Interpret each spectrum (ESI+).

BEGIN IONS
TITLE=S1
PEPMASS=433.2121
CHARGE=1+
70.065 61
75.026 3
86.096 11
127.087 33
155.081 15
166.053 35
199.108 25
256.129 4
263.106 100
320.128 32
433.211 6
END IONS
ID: C18H33N4O6S+; most likely C18H32N4O6S as [M+H]+. No structure assigned. Likely class: Polypeptides. A better scan would help confirm this. (p = 0.88). Retention 2.1 min.
Peak assignments: 70.065 C4H8N+; 86.096 C5H12N+; 127.087 C6H11N2O+; 155.081 C7H11N2O2+; 166.053 C5H12NO3S+; 199.108 C9H15N2O3+; 256.129 C11H18N3O4+; 263.106 C10H19N2O4S+; 320.128 C12H22N3O5S+; 433.211 precursor

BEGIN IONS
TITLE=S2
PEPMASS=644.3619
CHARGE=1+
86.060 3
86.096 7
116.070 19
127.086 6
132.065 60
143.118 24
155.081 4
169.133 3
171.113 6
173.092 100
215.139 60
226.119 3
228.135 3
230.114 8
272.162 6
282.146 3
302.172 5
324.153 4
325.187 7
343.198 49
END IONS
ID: Small ions: 173.092 C7H13N2O3+, 171.113 C8H15N2O2+, 143.118 C7H15N2O+, 132.065 C5H10NO3+, 127.086 C6H11N2O+, 116.070 C5H10NO2+, 86.096 C5H12N+. Retention 2.1 min.

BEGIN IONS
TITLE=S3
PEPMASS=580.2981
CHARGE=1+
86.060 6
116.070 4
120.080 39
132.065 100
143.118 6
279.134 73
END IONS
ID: Candidate ion formulas, none certain: C27H42N5O9+, score 0.08. Small ions: 143.118 C7H15N2O+, 132.065 C5H10NO3+, 120.080 C8H10N+, 86.060 C4H8NO+. Commonly read as 120.080 (phenylalanine immonium), though other structures fit. Retention 2.1 min.

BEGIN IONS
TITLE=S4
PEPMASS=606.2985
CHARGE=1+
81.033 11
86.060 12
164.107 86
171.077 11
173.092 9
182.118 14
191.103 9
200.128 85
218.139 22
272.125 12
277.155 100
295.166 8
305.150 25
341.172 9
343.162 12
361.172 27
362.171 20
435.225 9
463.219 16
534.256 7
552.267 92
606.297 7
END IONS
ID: Candidate ion formulas, none certain: C25H44N5O12+, score 0.13. Precursor loses 3 H2O to 552.267. Small ions: 173.092 C7H13N2O3+, 171.077 C7H11N2O3+, 164.107 C10H14NO+, 86.060 C4H8NO+, 81.033 C5H5O+. Retention 2.1 min.

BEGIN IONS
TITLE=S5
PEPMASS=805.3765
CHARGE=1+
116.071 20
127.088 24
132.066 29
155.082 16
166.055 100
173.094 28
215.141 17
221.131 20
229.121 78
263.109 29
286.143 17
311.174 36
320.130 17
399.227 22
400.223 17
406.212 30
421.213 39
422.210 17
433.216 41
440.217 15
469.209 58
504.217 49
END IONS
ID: Small ions: 155.082 C7H11N2O2+, 116.071 C5H10NO2+. Retention 2.1 min.

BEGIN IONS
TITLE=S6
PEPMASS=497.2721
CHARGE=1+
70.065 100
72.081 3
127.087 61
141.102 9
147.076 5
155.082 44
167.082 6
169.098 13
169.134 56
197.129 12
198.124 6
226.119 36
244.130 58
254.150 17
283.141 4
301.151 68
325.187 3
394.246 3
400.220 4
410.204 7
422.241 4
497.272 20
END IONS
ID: C22H37N6O7+; most likely C22H36N6O7 as [M+H]+. No structure assigned. (p = 0.78). Retention 2.1 min.
Peak assignments: 70.065 C4H8N+; 127.087 C6H11N2O+; 141.102 C7H13N2O+; 147.076 C5H11N2O3+; 155.082 C7H11N2O2+; 167.082 C8H11N2O2+; 169.098 C8H13N2O2+; 169.134 C9H17N2O+; 197.129 C10H17N2O2+; 198.124 C9H16N3O2+; 226.119 C10H16N3O3+; 244.130 C10H18N3O4+; 254.150 C12H20N3O3+; 301.151 C12H21N4O5+; 410.204 C18H28N5O6+ loss of C4H9NO; 497.272 precursor

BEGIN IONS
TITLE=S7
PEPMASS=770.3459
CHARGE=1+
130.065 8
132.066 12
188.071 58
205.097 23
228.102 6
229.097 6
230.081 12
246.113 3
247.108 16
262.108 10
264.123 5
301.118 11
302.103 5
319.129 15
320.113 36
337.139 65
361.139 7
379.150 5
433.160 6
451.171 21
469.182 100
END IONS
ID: Small ions: 132.066 C5H10NO3+, 130.065 C9H8N+. Retention 2.1 min.

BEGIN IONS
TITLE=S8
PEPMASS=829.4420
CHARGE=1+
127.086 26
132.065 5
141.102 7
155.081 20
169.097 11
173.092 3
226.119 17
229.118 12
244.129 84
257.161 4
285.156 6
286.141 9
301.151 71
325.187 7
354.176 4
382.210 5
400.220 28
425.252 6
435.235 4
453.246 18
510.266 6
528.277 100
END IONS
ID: Small ions: 169.097 C8H13N2O2+, 155.081 C7H11N2O2+, 132.065 C5H10NO3+, 127.086 C6H11N2O+. Retention 2.1 min.

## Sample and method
Organism or sample type: Burkholderia
Instrument: Orbitrap ID-X
Preparation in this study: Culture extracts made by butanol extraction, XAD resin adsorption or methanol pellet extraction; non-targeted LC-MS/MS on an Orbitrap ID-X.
Sample: extract: butanol; medium: 2S4G; method: Orbitrap ID-X LC-MS/MS
Dataset: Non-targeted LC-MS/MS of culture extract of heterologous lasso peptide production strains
